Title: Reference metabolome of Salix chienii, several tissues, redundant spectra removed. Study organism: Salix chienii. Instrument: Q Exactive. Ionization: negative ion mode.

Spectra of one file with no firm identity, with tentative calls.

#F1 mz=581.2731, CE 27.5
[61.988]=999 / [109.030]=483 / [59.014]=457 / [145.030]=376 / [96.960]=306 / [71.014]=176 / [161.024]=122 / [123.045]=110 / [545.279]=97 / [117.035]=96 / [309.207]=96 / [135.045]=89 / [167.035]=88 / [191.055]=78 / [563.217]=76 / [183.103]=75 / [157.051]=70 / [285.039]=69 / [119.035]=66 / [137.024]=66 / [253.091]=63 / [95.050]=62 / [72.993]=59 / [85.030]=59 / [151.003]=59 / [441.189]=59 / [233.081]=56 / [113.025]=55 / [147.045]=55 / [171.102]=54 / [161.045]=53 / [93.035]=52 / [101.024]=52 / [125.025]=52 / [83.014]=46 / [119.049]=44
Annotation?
Small ions: 125.025 C6H5O3-, 113.025 C5H5O3-, 109.030 C6H5O2-, 101.024 C4H5O3-, 95.050 C6H7O-, 93.035 C6H5O-, 85.030 C4H5O2-, 72.993 C2HO3-, 71.014 C3H3O2-, 59.014 C2H3O2-.

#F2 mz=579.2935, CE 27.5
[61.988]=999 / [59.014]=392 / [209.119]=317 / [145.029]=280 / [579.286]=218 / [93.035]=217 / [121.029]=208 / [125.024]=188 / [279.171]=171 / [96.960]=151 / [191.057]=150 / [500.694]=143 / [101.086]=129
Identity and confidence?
Formula candidates: C29H43N2O10-, score 0.14. Small ions: 93.035 C6H5O-, 59.014 C2H3O2-.

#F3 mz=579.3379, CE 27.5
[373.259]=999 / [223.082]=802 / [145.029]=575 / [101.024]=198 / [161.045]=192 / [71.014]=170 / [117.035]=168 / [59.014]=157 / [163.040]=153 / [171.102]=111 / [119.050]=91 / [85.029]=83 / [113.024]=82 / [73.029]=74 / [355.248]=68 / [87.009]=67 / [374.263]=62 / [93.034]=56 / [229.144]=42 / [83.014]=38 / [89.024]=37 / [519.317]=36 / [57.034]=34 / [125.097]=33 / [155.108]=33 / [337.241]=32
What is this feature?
Ion formula probably C28H51O12-.
Assigned peaks: 59.014: C2H3O2- | 71.014: C3H3O2- | 73.029: C3H5O2- | 85.029: C4H5O2- | 87.009: C3H3O3- | 93.034: C6H5O- | 101.024: C4H5O3- | 113.024: C5H5O3- | 117.035: C8H5O- | 119.050: C8H7O- | 145.029: C9H5O2- | 161.045: C6H9O5- | 163.040: C9H7O3- | 171.102: C9H15O3- | 223.082: C8H15O7- | 229.144: C12H21O4- | 373.259: C20H37O6-

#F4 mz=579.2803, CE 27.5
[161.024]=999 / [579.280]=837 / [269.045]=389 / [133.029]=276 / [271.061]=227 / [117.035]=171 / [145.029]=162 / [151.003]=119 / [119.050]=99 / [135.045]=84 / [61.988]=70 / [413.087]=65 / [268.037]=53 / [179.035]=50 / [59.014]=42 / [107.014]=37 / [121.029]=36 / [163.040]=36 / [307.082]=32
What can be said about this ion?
Formula candidates: C30H43O11-, score 0.78. If right, neutral C30H44O11, [M-H]-. Assuming C30H43O11-: peaks explained: 271.061 C15H11O5-, 269.045 C15H9O5-, 179.035 C9H7O4-, 161.024 C9H5O3-, 145.029 C9H5O2-, 135.045 C8H7O2-, 133.029 C8H5O2-, 119.050 C8H7O-, 117.035 C8H5O-, 59.014 C2H3O2-.

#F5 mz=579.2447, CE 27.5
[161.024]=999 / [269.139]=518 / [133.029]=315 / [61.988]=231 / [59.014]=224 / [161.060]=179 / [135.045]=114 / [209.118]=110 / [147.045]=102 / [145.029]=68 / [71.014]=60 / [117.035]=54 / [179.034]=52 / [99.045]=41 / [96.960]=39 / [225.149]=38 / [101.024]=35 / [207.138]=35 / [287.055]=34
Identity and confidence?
Ion formula probably C29H39O12-.
Assigned peaks: 59.014: C2H3O2- | 71.014: C3H3O2- | 99.045: C5H7O2- | 117.035: C8H5O- | 133.029: C8H5O2- | 135.045: C8H7O2- | 145.029: C9H5O2- | 147.045: C9H7O2- | 161.024: C9H5O3- | 161.060: C10H9O2- | 179.034: C9H7O4- | 209.118: C12H17O3- | 269.139: C14H21O5-

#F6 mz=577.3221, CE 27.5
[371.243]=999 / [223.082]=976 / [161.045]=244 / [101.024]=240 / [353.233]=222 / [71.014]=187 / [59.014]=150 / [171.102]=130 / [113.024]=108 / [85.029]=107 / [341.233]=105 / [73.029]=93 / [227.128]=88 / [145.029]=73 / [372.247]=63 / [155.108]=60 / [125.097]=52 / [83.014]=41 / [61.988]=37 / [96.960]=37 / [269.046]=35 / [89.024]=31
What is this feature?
Ion formula probably C28H49O12-.
Assigned peaks: 59.014: C2H3O2- | 71.014: C3H3O2- | 73.029: C3H5O2- | 83.014: C4H3O2- | 85.029: C4H5O2- | 101.024: C4H5O3- | 113.024: C5H5O3- | 125.097: C8H13O- | 145.029: C9H5O2- | 155.108: C9H15O2- | 161.045: C6H9O5- | 171.102: C9H15O3- | 223.082: C8H15O7- | 227.128: C12H19O4- | 341.233: C19H33O5- | 353.233: C20H33O5- | 371.243: C20H35O6-

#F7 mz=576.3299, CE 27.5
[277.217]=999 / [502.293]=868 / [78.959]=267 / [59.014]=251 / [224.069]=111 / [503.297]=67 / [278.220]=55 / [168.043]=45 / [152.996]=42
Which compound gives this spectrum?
Ion C28H51NO9P-, likely [M+CH3COO]- of C26H48NO7P; structure open. Class: Glycerophospholipids.
Assigned peaks: 59.014: C2H3O2- | 78.959: O3P- | 152.996: C3H6O5P- | 168.043: C4H11NO4P- | 224.069: C7H15NO5P- | 277.217: C18H29O2- | 502.293: C25H45NO7P- (loss of C3H6O2)

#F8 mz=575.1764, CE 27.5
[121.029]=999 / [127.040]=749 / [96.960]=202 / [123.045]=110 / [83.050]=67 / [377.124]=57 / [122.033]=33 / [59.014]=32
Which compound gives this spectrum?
Ion formula probably C28H31O13-.
Assigned peaks: 83.050: C5H7O- | 121.029: C7H5O2- | 123.045: C7H7O2- | 127.040: C6H7O3- | 377.124: C19H21O8- (loss of C9H10O5)

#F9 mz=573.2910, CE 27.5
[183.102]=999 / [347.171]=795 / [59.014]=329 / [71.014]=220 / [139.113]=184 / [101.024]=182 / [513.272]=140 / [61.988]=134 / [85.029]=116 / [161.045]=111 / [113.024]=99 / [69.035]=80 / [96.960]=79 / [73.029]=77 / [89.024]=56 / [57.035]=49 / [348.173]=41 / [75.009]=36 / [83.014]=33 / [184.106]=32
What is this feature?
Ion formula probably C28H45O12-.
Assigned peaks: 57.035: C3H5O- | 59.014: C2H3O2- | 69.035: C4H5O- | 71.014: C3H3O2- | 73.029: C3H5O2- | 85.029: C4H5O2- | 89.024: C3H5O3- | 101.024: C4H5O3- | 113.024: C5H5O3- | 139.113: C9H15O- | 161.045: C6H9O5- | 183.102: C10H15O3- | 347.171: C16H27O8- | 513.272: C26H41O10- (loss of C2H4O2)

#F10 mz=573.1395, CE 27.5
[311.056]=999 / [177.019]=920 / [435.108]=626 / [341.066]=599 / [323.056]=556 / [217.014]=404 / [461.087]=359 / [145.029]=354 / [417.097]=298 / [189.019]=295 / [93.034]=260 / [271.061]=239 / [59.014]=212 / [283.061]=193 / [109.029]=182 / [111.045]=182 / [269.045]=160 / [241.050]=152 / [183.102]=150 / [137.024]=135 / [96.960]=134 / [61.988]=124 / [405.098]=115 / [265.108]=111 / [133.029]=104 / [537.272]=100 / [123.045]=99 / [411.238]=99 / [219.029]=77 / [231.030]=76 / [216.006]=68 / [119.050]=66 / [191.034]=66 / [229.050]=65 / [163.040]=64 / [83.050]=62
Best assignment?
Ion formula probably C31H25O11-.
Assigned peaks: 59.014: C2H3O2- | 83.050: C5H7O- | 93.034: C6H5O- | 109.029: C6H5O2- | 111.045: C6H7O2- | 119.050: C8H7O- | 123.045: C7H7O2- | 133.029: C8H5O2- | 137.024: C7H5O3- | 145.029: C9H5O2- | 163.040: C9H7O3- | 177.019: C9H5O4- | 191.034: C10H7O4- | 229.050: C13H9O4- | 231.030: C12H7O5- | 241.050: C14H9O4- | 269.045: C15H9O5- | 271.061: C15H11O5- | 283.061: C16H11O5- | 311.056: C17H11O6- | 323.056: C18H11O6- | 341.066: C18H13O7- | 405.098: C23H17O7- (loss of C8H8O4) | 417.097: C24H17O7- (loss of C7H8O4) | 435.108: C24H19O8- (loss of C7H6O3) | 461.087: C25H17O9- (loss of C6H8O2)

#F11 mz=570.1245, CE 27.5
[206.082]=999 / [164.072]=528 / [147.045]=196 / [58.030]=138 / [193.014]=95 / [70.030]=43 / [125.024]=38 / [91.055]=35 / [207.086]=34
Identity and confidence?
Formula candidates: C27H24NO13-, score 0.71; C31H24NO8S-, score 0.13. If right, neutral C27H25NO13, [M-H]-. Assuming C27H24NO13-: peaks explained: 206.082 C11H12NO3-, 193.014 C9H5O5-, 164.072 C9H10NO2-, 147.045 C9H7O2-, 70.030 C3H4NO-, 58.030 C2H4NO-.

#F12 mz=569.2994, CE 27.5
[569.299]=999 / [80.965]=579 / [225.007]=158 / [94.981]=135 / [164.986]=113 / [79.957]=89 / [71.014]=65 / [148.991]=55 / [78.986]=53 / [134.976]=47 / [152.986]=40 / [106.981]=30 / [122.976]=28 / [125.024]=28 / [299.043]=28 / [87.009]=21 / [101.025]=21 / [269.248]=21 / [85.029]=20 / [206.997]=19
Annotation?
A weak lead: SQMG 17:0, C26H50O11S, [M-H]-.
Assigned peaks: 71.014: C3H3O2- | 78.986: CH3O2S- | 80.965: HO3S- | 94.981: CH3O3S- | 106.981: C2H3O3S- | 122.976: C2H3O4S- | 125.024: C6H5O3- | 134.976: C3H3O4S- | 148.991: C4H5O4S- | 152.986: C3H5O5S- | 164.986: C4H5O5S- | 225.007: C6H9O7S- | 299.043: C9H15O9S- | 569.299: C26H49O11S- precursor

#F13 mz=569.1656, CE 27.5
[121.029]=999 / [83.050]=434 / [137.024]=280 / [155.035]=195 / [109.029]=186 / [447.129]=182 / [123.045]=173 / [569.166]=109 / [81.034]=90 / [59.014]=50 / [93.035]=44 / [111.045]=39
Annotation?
Ion formula probably C29H29O12-.
Assigned peaks: 59.014: C2H3O2- | 81.034: C5H5O- | 83.050: C5H7O- | 93.035: C6H5O- | 109.029: C6H5O2- | 121.029: C7H5O2- | 123.045: C7H7O2- | 137.024: C7H5O3- | 155.035: C7H7O4- | 447.129: C22H23O10- (loss of C7H6O2) | 569.166: C29H29O12- precursor

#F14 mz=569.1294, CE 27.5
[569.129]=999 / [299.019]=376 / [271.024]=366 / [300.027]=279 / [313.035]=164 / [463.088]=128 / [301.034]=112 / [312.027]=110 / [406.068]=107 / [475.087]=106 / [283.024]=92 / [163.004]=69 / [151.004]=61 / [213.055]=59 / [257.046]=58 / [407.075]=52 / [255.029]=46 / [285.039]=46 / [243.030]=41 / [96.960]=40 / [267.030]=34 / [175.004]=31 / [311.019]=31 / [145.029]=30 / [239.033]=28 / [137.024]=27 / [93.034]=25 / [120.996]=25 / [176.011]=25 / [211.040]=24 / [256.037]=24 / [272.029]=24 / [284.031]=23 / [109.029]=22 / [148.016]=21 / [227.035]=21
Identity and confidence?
Ion formula probably C28H25O13-.
Assigned peaks: 93.034: C6H5O- | 109.029: C6H5O2- | 137.024: C7H5O3- | 145.029: C9H5O2- | 211.040: C13H7O3- | 227.035: C13H7O4- | 243.030: C13H7O5- | 257.046: C14H9O5- | 300.027: C15H8O7-• | 313.035: C16H9O7- | 463.088: C21H19O12- (loss of C7H6O) | 475.087: C22H19O12- (loss of C6H6O) | 569.129: C28H25O13- precursor

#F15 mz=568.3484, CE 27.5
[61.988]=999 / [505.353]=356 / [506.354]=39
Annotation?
Ion formula probably C30H50NO9-.

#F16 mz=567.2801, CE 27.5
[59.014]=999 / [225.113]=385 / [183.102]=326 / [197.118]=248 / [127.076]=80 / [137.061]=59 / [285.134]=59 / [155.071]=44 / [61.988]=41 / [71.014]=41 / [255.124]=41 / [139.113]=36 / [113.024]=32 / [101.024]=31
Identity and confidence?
Ion formula probably C29H43O11-.
Assigned peaks: 59.014: C2H3O2- | 71.014: C3H3O2- | 127.076: C7H11O2- | 137.061: C8H9O2- | 155.071: C8H11O3- | 183.102: C10H15O3- | 197.118: C11H17O3- | 225.113: C12H17O4- | 255.124: C13H19O5- | 285.134: C14H21O6-
